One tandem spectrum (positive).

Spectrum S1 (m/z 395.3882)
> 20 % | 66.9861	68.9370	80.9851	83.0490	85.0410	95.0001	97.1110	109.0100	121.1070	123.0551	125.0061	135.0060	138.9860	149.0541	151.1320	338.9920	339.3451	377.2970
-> No confident formula. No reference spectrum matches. RT = 1278 s

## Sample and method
Sample origin: Homo sapiens
Acquired on: Orbitrap Eclipse
Method: MS/MS in quadrupole linear ion trap
Material: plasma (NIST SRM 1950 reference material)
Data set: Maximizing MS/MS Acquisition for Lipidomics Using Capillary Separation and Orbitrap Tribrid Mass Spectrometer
Tags: lipidomics, nanoLC, tribrid instrument
Repository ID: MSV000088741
